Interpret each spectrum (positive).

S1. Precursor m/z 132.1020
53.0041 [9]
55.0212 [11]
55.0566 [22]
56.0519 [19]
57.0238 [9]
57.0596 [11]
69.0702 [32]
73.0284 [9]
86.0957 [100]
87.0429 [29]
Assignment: Best ion formula, uncertain: C6H14NO2+. This spectrum alone may not be enough to confirm it. tR 1.7 min.
Fragment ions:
87.0429 C4H7O2+ (loss of C2H7N)
86.0957 C5H12N+ (loss of CH2O2)
73.0284 C3H5O2+ (loss of C3H9N)
69.0702 C5H9+ (loss of CH5NO2)
Possible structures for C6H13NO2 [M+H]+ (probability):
Isoleucine, CCC(C)C(N)C(=O)O (47%)
none of these (53%)

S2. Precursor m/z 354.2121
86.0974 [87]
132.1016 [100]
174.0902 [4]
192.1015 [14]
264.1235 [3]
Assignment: Formula candidates: C15H32NO8+, score 0.57. By mass alone: 86.0974 C5H12N+. tR 1.7 min.

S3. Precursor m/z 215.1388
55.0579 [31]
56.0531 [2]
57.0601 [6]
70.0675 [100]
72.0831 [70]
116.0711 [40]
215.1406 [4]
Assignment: Ion formula C10H19N2O3+; adduct and structure open. A better scan would help confirm this. Some main peaks are unassigned, so the spectrum may be mixed. tR 1.7 min.

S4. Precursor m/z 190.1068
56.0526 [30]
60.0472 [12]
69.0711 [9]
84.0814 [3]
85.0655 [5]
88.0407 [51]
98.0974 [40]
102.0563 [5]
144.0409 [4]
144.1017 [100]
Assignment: Ion formula C8H16NO4+; adduct and structure open. A better scan would help confirm this. tR 1.7 min.
Fragment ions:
144.1017 C7H14NO2+ (loss of CH2O2)
98.0974 C6H12N+ (loss of C2H4O4)
85.0655 C5H9O+ (loss of C3H7NO3)
69.0711 C5H9+ (loss of C3H7NO4)

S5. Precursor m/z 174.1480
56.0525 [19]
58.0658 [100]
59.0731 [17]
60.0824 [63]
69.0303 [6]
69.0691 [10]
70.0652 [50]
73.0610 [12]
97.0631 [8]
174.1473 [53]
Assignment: By mass alone: 70.0652 C4H8N+, 69.0691 C5H9+, 58.0658 C3H8N+. tR 1.8 min.

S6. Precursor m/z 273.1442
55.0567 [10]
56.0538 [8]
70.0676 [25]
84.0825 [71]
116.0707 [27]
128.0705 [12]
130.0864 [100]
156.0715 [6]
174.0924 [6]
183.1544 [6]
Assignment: By mass alone: 116.0707 C5H10NO2+. tR 1.8 min.

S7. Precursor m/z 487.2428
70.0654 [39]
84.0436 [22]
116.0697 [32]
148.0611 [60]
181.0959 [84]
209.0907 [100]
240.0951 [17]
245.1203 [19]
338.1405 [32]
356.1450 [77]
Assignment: By mass alone: 116.0697 C5H10NO2+, 70.0654 C4H8N+. tR 1.8 min.

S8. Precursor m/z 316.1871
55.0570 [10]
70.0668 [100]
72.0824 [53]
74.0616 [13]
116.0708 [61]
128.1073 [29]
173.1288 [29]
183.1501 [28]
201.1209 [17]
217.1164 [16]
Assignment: Ion formula C14H26N3O5+; adduct and structure open. A better scan would help confirm this. Some main peaks are unassigned, so the spectrum may be mixed. tR 1.8 min.

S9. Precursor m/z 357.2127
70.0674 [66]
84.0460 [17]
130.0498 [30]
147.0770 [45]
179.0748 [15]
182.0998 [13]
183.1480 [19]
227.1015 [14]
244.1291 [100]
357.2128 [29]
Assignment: [M+H]+ of C16H28N4O5; a weak lead is Ile-Pro-Gln, CCC(C)C(N)C(=O)N1CCCC1C(=O)NC(CCC(N)=O)C(=O)O or something close to it. tR 1.8 min.
Fragment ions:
357.2128 precursor
244.1291 C10H18N3O4+ (loss of C6H11NO)
227.1015 C10H15N2O4+ (loss of C6H14N2O)
183.1480 C10H19N2O+ (loss of C6H10N2O4)
147.0770 C5H11N2O3+
130.0498 C5H8NO3+
Possible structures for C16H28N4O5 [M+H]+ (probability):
Leu-Pro-Gln, CC(C)CC(N)C(=O)N1CCCC1C(=O)NC(CCC(N)=O)C(=O)O (24%)
Ile-Pro-Gln, CCC(C)C(N)C(=O)N1CCCC1C(=O)NC(CCC(N)=O)C(=O)O (15%)
none of these (61%)

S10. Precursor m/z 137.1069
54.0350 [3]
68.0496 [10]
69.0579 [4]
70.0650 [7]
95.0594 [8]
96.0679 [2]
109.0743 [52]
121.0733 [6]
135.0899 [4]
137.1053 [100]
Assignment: Losses from the precursor: C3H6 to 95.0594. By mass alone: 70.0650 C4H8N+, 68.0496 C4H6N+, 54.0350 C3H4N+. tR 1.8 min.

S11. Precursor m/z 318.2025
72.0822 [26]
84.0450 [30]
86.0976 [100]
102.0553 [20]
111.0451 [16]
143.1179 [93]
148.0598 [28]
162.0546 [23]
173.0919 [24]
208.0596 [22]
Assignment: Ion C14H28N3O5+, likely [M+H]+ of C14H27N3O5; structure open. tR 1.8 min.
Fragment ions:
173.0919 C7H13N2O3+ (loss of C7H15NO2)
162.0546 C9H8NO2+ (loss of C5H20N2O3)
148.0598 C5H10NO4+ (loss of C9H18N2O)
143.1179 C7H15N2O+ (loss of C7H13NO4)
111.0451 C6H7O2+
102.0553 C4H8NO2+
86.0976 C5H12N+
84.0450 C4H6NO+
Possible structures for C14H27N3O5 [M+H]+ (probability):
Leu-Val-Ser, CC(C)CC(N)C(=O)NC(C(=O)NC(CO)C(=O)O)C(C)C (13%)
Leu-Ser-Val, CC(C)CC(N)C(=O)NC(CO)C(=O)NC(C(=O)O)C(C)C (8%)
Ile-Val-Ser, CCC(C)C(N)C(=O)NC(C(=O)NC(CO)C(=O)O)C(C)C (6%)
Val-Leu-Ser, CC(C)CC(NC(=O)C(N)C(C)C)C(=O)NC(CO)C(=O)O (6%)
none of these (67%)

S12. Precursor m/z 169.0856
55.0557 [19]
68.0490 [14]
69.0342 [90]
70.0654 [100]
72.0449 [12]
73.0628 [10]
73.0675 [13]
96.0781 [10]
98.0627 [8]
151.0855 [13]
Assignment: By mass alone: 69.0342 C4H5O+. tR 1.8 min.

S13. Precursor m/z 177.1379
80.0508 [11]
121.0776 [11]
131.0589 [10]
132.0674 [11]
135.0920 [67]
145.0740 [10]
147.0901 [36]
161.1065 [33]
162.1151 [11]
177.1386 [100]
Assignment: Ion formula C11H17N2+; adduct and structure open. A better scan would help confirm this. tR 1.8 min.

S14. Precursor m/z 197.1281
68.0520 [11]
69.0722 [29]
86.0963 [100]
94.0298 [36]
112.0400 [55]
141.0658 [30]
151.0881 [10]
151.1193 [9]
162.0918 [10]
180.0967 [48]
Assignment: Ion C10H17N2O2+, likely [M+H]+ of C10H16N2O2; structure open. tR 1.8 min.
Fragment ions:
162.0918 C10H12NO+ (loss of H2O + NH3)
141.0658 C6H9N2O2+ (loss of C4H8)
112.0400 C5H6NO2+ (loss of C5H11N)
94.0298 C5H4NO+ (loss of C5H13NO)
86.0963 C5H12N+ (loss of C5H5NO2)

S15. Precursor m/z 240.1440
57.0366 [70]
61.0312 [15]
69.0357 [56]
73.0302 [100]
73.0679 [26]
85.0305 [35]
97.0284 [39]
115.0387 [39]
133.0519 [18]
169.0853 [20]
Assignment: Ion C9H22NO6+, likely [M+NH4]+ of C9H18O6; structure open. Some main peaks are unassigned, so the spectrum may be mixed. tR 1.8 min.

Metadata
Source given for the study: vinegar
Acquired on: Agilent 5977B,  TripleTOF5600
Material: commercial vinegar
Title: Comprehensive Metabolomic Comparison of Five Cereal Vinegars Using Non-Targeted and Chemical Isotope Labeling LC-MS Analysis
